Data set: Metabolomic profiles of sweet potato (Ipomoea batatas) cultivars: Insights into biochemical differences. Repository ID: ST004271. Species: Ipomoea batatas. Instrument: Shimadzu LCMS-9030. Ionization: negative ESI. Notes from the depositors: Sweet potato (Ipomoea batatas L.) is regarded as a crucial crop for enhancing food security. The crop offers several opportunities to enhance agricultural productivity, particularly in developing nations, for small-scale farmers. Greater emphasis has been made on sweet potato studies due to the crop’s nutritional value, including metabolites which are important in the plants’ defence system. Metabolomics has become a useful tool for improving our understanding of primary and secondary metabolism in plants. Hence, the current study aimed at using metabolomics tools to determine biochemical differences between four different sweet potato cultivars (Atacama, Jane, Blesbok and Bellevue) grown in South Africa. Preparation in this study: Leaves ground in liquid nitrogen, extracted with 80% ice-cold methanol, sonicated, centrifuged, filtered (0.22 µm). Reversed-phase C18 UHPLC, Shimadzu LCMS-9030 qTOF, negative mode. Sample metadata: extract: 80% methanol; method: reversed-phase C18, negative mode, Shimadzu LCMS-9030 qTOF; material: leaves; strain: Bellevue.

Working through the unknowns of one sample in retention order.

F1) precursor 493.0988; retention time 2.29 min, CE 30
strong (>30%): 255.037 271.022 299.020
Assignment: Best ion formula, uncertain: C22H21O13-. This scan alone may not settle the call.

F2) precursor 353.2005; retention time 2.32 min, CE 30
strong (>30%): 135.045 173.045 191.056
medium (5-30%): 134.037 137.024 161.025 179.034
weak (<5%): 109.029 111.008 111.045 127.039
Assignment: Candidate ion formulas, none certain: C16H33O6S- 0.56. The first would be C16H34O6S as [M-H]-. If C16H33O6S-: fragment formulas: 191.056 C7H11O6-, 173.045 C7H9O5-, 137.024 C7H5O3-, 135.045 C8H7O2-. The spectrum may be mixed.

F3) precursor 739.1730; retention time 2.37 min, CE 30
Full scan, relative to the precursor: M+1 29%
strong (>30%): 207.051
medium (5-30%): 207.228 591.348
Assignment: Likely formula C16H18O10 ([2M-H]-, ion C32H35O20-). Another ion of the same compound would help confirm this. Estimated probability 0.78.
Assigned peaks: 207.051 = C7H11O7-

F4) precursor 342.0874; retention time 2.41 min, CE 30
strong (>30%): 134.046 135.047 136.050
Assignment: [M+HCOO]- of C11H15N5O3S; probably 5'-methylthioadenosine, CSCC1OC(n2cnc3c(N)ncnc32)C(O)C1O or a near isomer. This scan alone may not settle the call. Estimated probability 0.70.

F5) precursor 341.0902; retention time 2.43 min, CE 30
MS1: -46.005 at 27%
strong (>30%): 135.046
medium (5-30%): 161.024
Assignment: Composition C15H17O9-; not identified further. Estimated probability 1.00.
Assigned peaks: 135.046 = C8H7O2-; 161.024 = C9H5O3-

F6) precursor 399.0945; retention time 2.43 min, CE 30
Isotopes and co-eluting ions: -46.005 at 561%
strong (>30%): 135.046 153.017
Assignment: Best ion formula, uncertain: C17H19O11-. This scan alone may not settle the call. Much of the strong signal is not assigned to this ion.

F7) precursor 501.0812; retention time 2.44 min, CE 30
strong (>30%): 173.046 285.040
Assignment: Likely formula C21H22O12 ([M+Cl]-, ion C21H22ClO12-). Another ion of the same compound would help confirm this. Estimated probability 0.74.
Assigned peaks: 173.046 = C7H9O5-; 285.040 = C15H9O6-

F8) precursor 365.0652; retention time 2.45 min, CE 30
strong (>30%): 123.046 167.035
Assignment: Likely formula C14H18O9 ([M+Cl]-, ion C14H18ClO9-). Another ion of the same compound would help confirm this. Estimated probability 0.81.
Assigned peaks: 167.035 = C8H7O4-
